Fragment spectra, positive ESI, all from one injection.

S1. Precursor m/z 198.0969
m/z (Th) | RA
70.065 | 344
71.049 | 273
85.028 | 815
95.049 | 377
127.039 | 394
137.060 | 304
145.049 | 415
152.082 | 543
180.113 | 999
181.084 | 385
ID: Ion formula probably C6H16NO6+. Some main peaks are unassigned, so the spectrum may be mixed. RT 24 s.

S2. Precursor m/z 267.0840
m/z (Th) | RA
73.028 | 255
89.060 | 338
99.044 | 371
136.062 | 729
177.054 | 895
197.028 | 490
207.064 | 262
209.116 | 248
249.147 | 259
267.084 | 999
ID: Mass differences fit C2H4O2 to 207.064. By mass alone: 136.062 C5H6N5+, 99.044 C5H7O2+, 89.060 C4H9O2+, 73.028 C3H5O2+. Possible markers: 136.062 (protonated adenine), 89.060 (polyethylene glycol unit). RT 29 s.

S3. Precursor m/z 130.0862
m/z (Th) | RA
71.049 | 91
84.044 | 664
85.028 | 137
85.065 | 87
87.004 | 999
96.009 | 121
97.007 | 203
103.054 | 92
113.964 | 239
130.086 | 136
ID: Ion formula C6H12NO2+; adduct and structure open. Some main peaks are unassigned, so the spectrum may be mixed. RT 31 s.

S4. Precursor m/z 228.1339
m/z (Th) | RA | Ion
70.065 | 999 | C4H8N+
71.049 | 98 | C4H7O+
100.112 | 111 | C6H14N+
113.071 | 75 | C5H9N2O+
151.075 | 92 | C9H11O2+ (CH7N3O lost)
164.082 | 90 | C8H10N3O+ (C2H8O2 lost)
167.070 | 274 | C9H11O3+ (CH7N3 lost)
169.086 | 158 | C9H13O3+ (CH5N3 lost)
182.092 | 292 | C8H12N3O2+ (C2H6O lost)
210.120 | 340 | 
ID: Ion formula probably C10H18N3O3+. Confidence 0.82. RT 32 s.

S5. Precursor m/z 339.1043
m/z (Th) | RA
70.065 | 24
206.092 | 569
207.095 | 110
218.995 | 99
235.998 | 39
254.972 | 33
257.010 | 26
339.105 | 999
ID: Ion formula C14H20NaO8+; adduct and structure open. A better scan would help confirm this. RT 32 s.

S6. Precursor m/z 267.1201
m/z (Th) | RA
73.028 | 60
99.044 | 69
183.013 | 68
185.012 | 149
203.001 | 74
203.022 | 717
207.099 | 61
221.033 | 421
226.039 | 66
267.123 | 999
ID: By mass alone: 99.044 C5H7O2+, 73.028 C3H5O2+. RT 39 s.

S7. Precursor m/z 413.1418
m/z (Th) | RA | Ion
140.068 | 24 | 
185.042 | 28 | C6H10NaO5+
189.052 | 13 | C9H10NaO3+
203.022 | 24 | 
218.995 | 10 | 
250.081 | 69 | C11H15NaO5+•
251.088 | 120 | C11H16NaO5+
293.030 | 21 | 
301.139 | 12 | 
413.140 | 999 | C17H26NaO10+ (precursor)
ID: C17H26NaO10+; most likely C17H26O10 as [M+Na]+. No structure assigned. A better scan would help confirm this. Confidence 0.92. RT 43 s.
Candidates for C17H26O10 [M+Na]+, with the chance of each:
0.43 COc1cc(CC(O)CO)cc(OC)c1OC1OC(CO)C(O)C(O)C1O
0.57 not listed

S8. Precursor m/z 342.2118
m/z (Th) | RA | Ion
89.060 | 205 | C4H9O2+
103.039 | 271 | C4H7O3+
105.033 | 624 | C7H5O+
163.075 | 913 | C10H11O2+
181.049 | 999 | C9H9O4+
203.022 | 149 | 
215.036 | 352 | 
218.995 | 151 | 
221.033 | 142 | 
297.154 | 273 | C12H25O8+ (C2H7N lost)
ID: C14H32NO8+; most likely C14H28O8 as [M+NH4]+. No structure assigned. A better scan would help confirm this. Confidence 0.82. RT 43 s.
Candidates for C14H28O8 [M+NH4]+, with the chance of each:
0.10 CCOC(=O)COCCOCCOCCOCCOCCO
0.90 not listed

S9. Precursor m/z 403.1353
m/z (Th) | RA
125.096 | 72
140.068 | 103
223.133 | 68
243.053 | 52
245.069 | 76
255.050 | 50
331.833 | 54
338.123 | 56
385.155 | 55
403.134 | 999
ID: Ion formula probably C19H24NaO8+. Another ion of the same compound would help confirm this. RT 51 s.

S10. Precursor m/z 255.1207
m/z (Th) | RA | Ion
81.070 | 103 | C6H9+
87.044 | 94 | C4H7O2+
89.060 | 263 | C4H9O2+
99.044 | 96 | C5H7O2+
133.086 | 155 | C6H13O3+
202.049 | 129 | 
211.054 | 407 | 
237.111 | 167 | 
239.148 | 175 | 
255.120 | 999 | C11H20NaO5+ (precursor)
ID: Ion formula probably C11H20NaO5+. A better scan would help confirm this. Confidence 0.73. RT 58 s.

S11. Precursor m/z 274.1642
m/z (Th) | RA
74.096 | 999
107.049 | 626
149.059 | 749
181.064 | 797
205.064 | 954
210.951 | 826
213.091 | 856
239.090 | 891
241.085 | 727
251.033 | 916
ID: Ion formula probably C13H24NO5+. RT 67 s.

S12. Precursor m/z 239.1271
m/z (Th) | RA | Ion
89.060 | 999 | C4H9O2+
95.049 | 173 | C6H7O+
105.033 | 373 | C7H5O+
133.086 | 465 | C6H13O3+
163.075 | 234 | C10H11O2+ (C3H8O2 lost)
176.039 | 156 | 
195.122 | 192 | 
221.080 | 173 | 
221.116 | 205 | C13H17O3+ (H2O lost)
239.126 | 496 | C13H19O4+ (precursor)
ID: C13H19O4+; most likely C13H18O4 as [M+H]+. No structure assigned. Confidence 0.81. RT 74 s.

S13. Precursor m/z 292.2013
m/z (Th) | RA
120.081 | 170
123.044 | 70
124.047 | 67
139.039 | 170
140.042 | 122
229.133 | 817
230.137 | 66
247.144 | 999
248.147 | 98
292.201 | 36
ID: Formula candidates: C16H26N3O2+, score 0.44. Mass differences fit C2H7N to 247.144. By mass alone: 123.044 C7H7O2+, 120.081 C8H10N+. Possible markers: 120.081 (phenylalanine immonium). RT 84 s.

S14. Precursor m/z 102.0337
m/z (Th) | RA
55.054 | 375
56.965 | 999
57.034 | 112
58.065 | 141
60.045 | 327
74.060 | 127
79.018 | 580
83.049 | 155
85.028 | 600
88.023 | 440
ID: Not annotated. RT 102 s.

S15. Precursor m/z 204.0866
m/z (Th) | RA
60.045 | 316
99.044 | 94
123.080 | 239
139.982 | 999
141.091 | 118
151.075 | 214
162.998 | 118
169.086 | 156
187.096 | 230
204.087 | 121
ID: Ion formula C8H14NO5+; adduct and structure open. A better scan would help confirm this. Some main peaks are unassigned, so the spectrum may be mixed. RT 109 s.

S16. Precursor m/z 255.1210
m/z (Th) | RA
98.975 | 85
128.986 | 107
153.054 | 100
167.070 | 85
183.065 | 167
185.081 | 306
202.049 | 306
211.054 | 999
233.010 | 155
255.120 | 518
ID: By mass alone: 153.054 C8H9O3+. RT 110 s.

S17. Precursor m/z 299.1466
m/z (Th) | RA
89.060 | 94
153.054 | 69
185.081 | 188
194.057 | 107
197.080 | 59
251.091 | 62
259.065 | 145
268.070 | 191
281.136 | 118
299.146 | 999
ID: Ion formula probably C13H24NaO6+. RT 115 s.

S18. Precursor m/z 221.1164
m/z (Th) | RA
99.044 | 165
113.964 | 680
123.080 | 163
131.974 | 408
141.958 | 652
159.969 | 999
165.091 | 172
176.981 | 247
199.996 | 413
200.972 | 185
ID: Ion formula probably C13H17O3+. A better scan would help confirm this. Some main peaks are unassigned, so the spectrum may be mixed. RT 135 s.

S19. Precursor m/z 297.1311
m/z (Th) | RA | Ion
87.044 | 441 | C4H7O2+
89.060 | 329 | C4H9O2+
103.039 | 332 | C4H7O3+
131.070 | 108 | C6H11O3+
133.086 | 139 | C6H13O3+
177.112 | 74 | C8H17O4+
239.125 | 153 | C11H20NaO4+ (C2H2O2 lost)
256.263 | 79 | 
279.120 | 88 | C13H20NaO5+ (H2O lost)
297.130 | 999 | C13H22NaO6+ (precursor)
ID: Ion formula probably C13H22NaO6+. Another ion of the same compound would help confirm this. Confidence 0.57. RT 148 s.

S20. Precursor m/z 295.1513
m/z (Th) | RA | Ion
87.044 | 76 | C4H7O2+
95.085 | 86 | C7H11+
125.059 | 90 | C7H9O2+
207.099 | 58 | C10H16NaO3+ (C4H8O2 lost)
209.117 | 178 | C12H17O3+ (C2H7NaO2 lost)
211.075 | 116 | 
237.110 | 96 | C11H18NaO4+ (C3H6O lost)
267.138 | 59 | 
277.143 | 60 | 
295.151 | 999 | C14H24NaO5+ (precursor)
ID: C14H24NaO5+; most likely C14H24O5 as [M+Na]+. No structure assigned. Confidence 0.79. RT 157 s.

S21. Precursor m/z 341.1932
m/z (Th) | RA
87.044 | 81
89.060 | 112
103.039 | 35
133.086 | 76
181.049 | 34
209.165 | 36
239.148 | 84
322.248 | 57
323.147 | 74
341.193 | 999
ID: By mass alone: 133.086 C6H13O3+, 103.039 C4H7O3+, 89.060 C4H9O2+, 87.044 C4H7O2+. Possible markers: 133.086 (polyethylene glycol unit), 89.060 (polyethylene glycol unit). RT 158 s.

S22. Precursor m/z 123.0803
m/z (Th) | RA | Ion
56.965 | 73 | 
67.054 | 289 | C5H7+ (C3H4O lost)
79.018 | 196 | C5H3O+ (C3H8 lost)
79.054 | 97 | C6H7+ (C2H4O lost)
81.070 | 369 | C6H9+ (C2H2O lost)
88.023 | 152 | 
95.049 | 356 | C6H7O+ (C2H4 lost)
95.085 | 405 | C7H11+ (CO lost)
96.044 | 117 | 
123.080 | 999 | C8H11O+ (precursor)
ID: C8H11O+; most likely C8H10O as [M+H]+. No structure assigned. Confidence 0.85. RT 184 s.

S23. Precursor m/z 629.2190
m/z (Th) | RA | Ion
137.060 | 46 | C8H9O2+
205.047 | 999 | C9H10NaO4+
206.050 | 49 | 
219.062 | 39 | 
341.099 | 49 | C17H18NaO6+
611.323 | 44 | 
629.220 | 847 | C30H38NaO13+ (precursor)
ID: C30H38NaO13+; most likely C30H38O13 as [M+Na]+. No structure assigned. Confidence 0.76. RT 190 s.

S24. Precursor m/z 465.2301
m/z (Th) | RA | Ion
181.049 | 115 | C9H9O4+
182.053 | 9 | 
203.070 | 7 | C12H11O3+
207.064 | 5 | C11H11O4+
231.065 | 19 | C13H11O4+
303.050 | 11 | 
419.224 | 18 | C18H36NaO9+ (CH2O2 lost)
465.230 | 999 | C19H38NaO11+ (precursor)
ID: C19H38NaO11+; most likely C19H38O11 as [M+Na]+. No structure assigned. Class: Carboxylic acids and derivatives. Another ion of the same compound would help confirm this. Confidence 0.90. RT 191 s.

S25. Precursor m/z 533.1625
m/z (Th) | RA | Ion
57.034 | 30 | C3H5O+
73.028 | 23 | C3H5O2+
87.044 | 30 | C4H7O2+
89.060 | 53 | C4H9O2+
103.075 | 28 | C5H11O2+
133.086 | 37 | C6H13O3+
181.050 | 21 | C9H9O4+
211.096 | 111 | C11H15O4+
365.083 | 28 | C15H18NaO9+
533.162 | 999 | C24H30NaO12+ (precursor)
ID: C24H30NaO12+; most likely C24H30O12 as [M+Na]+. No structure assigned. A better scan would help confirm this. Confidence 0.89. RT 203 s.

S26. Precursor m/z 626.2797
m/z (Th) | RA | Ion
97.028 | 73 | C5H5O2+
107.049 | 999 | C7H7O+
115.039 | 135 | C5H7O3+
133.050 | 90 | C5H9O4+
133.065 | 627 | C9H9O+
149.060 | 123 | C9H9O2+
177.091 | 136 | C11H13O2+
191.107 | 155 | C12H15O2+
297.148 | 343 | C19H21O3+
315.159 | 224 | C19H23O4+
ID: Tentatively O=C(CCc1ccc(O)cc1)CC(CCc1ccc(O)cc1)OC1OCC(O)C(OC2OC(CO)C(O)C(O)C2O)C1O or a related isomer (C30H40O13, [M+NH4]+). Class: Diarylheptanoids. Confidence 0.53. RT 213 s.
Candidates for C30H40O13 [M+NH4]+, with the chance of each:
0.05 O=C(CCc1ccc(O)cc1)CC(CCc1ccc(O)cc1)OC1OC(CO)C(O)C(O)C1OC1OCC(O)(CO)C1O
0.04 O=C(CCc1ccc(O)cc1)CC(CCc1ccc(O)cc1)OC1OC(COC2OC(CO)C(O)C2O)C(O)C(O)C1O
0.04 O=C(CCc1ccc(O)cc1)CC(CCc1ccc(O)cc1)OC1OC(COC2OCC(O)(CO)C2O)C(O)C(O)C1O
0.03 O=C(CCc1ccc(O)cc1)CC(CCc1ccc(O)cc1)OC1OCC(O)C(OC2OC(CO)C(O)C(O)C2O)C1O
0.84 not listed

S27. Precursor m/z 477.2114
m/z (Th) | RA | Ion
85.028 | 160 | C4H5O2+
107.049 | 146 | C7H7O+
133.064 | 151 | C9H9O+
137.060 | 999 | C8H9O2+
151.075 | 234 | C9H11O2+
175.075 | 294 | C11H11O2+
177.054 | 140 | C10H9O3+
189.091 | 137 | C12H13O2+
195.101 | 208 | C11H15O3+
367.153 | 218 | C22H23O5+
ID: C25H33O9+; most likely C25H32O9 as [M+H]+. No structure assigned. Confidence 0.81. RT 214 s.

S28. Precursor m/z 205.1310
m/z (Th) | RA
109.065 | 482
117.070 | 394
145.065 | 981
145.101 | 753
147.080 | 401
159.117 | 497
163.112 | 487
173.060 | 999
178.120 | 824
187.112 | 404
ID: Mass differences fit HCN to 178.120. By mass alone: 109.065 C7H9O+. RT 214 s.

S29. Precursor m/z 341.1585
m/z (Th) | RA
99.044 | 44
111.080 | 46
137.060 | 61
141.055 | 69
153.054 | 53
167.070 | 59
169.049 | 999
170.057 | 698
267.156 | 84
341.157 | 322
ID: Formula candidates: C17H25O7+, score 0.57. Top candidate: [M+H]+ of C17H24O7. Under C17H25O7+: main product ions: 169.049 C8H9O4+, 167.070 C9H11O3+, 153.054 C8H9O3+, 141.055 C7H9O3+, 137.060 C8H9O2+, 111.080 C7H11O+, 99.044 C5H7O2+. RT 216 s.

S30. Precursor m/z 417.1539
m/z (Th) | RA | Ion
99.044 | 41 | C5H7O2+
167.070 | 999 | C9H11O3+
168.073 | 68 | 
173.059 | 190 | C11H9O2+
181.049 | 314 | C9H9O4+
205.086 | 67 | C12H13O3+
233.080 | 134 | C13H13O4+
235.096 | 60 | C13H15O4+
387.143 | 138 | C21H23O7+ (CH2O lost)
417.154 | 395 | C22H25O8+ (precursor)
ID: Tentatively Ciwujiatone, COc1cc(C(=O)C2COC(c3cc(OC)c(O)c(OC)c3)C2CO)cc(OC)c1O (C22H26O9, [M+H-H2O]+). Class: Furanoid lignans. Confidence 0.56. RT 222 s.
Candidates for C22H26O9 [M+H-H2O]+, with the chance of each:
0.56 Ciwujiatone, COc1cc(C(=O)C2COC(c3cc(OC)c(O)c(OC)c3)C2CO)cc(OC)c1O
0.03 COc1cc(C2OCC3C2COC3(O)c2cc(OC)c(O)c(OC)c2)cc(OC)c1O (in silico)
0.41 not listed

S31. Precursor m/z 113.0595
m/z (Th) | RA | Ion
67.054 | 38 | C5H7+ (CH2O2 lost)
68.049 | 59 | 
69.034 | 607 | C4H5O+ (C2H4O lost)
69.070 | 57 | C5H9+ (CO2 lost)
70.029 | 36 | 
70.065 | 57 | 
79.054 | 66 | 
96.044 | 32 | 
96.081 | 87 | 
113.060 | 999 | C6H9O2+ (precursor)
ID: Tentatively (Hydroxyethyl)methacrylate, C=C(C)C(=O)OCCO (C6H10O3, [M+H-H2O]+). Confidence 0.66. RT 232 s.
Candidates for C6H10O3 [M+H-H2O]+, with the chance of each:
0.66 (Hydroxyethyl)methacrylate, C=C(C)C(=O)OCCO
0.34 not listed

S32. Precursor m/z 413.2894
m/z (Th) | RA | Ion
59.049 | 380 | C3H7O+
89.060 | 999 | 
99.044 | 306 | C5H7O2+
107.085 | 259 | C8H11+
125.096 | 871 | C8H13O+
127.112 | 266 | C8H15O+
133.101 | 242 | C10H13+
147.101 | 385 | C7H15O3+
155.106 | 262 | C9H15O2+
181.049 | 411 | C9H9O4+
ID: Ion formula probably C23H41O6+. Another ion of the same compound would help confirm this. Confidence 0.74. RT 234 s.

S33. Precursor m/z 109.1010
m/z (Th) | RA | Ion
55.054 | 55 | C4H7+ (C4H6 lost)
67.054 | 852 | C5H7+ (C3H6 lost)
77.999 | 58 | 
79.054 | 111 | C6H7+ (C2H6 lost)
81.033 | 67 | 
81.070 | 375 | C6H9+ (C2H4 lost)
86.006 | 53 | 
87.004 | 867 | 
96.009 | 128 | 
109.101 | 999 | C8H13+ (precursor)
ID: Ion formula C8H13+; adduct and structure open. Possibly formed in the source. Confidence 1.00. RT 240 s.

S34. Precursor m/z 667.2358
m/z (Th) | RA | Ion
89.059 | 25 | C4H9O2+
137.059 | 28 | C8H9O2+
140.068 | 29 | 
167.070 | 34 | C9H11O3+
181.049 | 29 | C9H9O4+
184.073 | 46 | C9H12O4+•
425.119 | 52 | C21H22NaO8+
440.143 | 253 | C22H25NaO8+•
441.148 | 40 | 
667.236 | 999 | C33H40NaO13+ (precursor)
ID: Tentatively COc1cc(C(O)C(CO)Oc2c(OC)cc(C3OCC4C(c5cc(OC)c(O)c(OC)c5)OCC34)cc2OC)cc(OC)c1O or a related isomer (C33H40O13, [M+Na]+). Class: Furanoid lignans. Confidence 0.52. RT 255 s.
Candidates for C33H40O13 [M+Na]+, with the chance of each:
0.32 COc1cc(C(O)C(CO)Oc2c(OC)cc(C3OCC4C(c5cc(OC)c(O)c(OC)c5)OCC34)cc2OC)cc(OC)c1O
0.21 COc1cc(C2OCC3C(c4cc(OC)c(OC(CO)C(O)c5ccc(OC)c(O)c5OC)c(OC)c4)OCC23)cc(OC)c1O
0.47 not listed

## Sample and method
Source given for the study: built environment
Mass spectrometer: Q Exactive
Material: plastic surface swab
Surface location: elevator_DoorClose
Setting: research building
Extract: 50% ethanol
Method: C18 positive ESI Q Exactive Plus
Dataset: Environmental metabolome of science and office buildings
Tags: built environment
Repository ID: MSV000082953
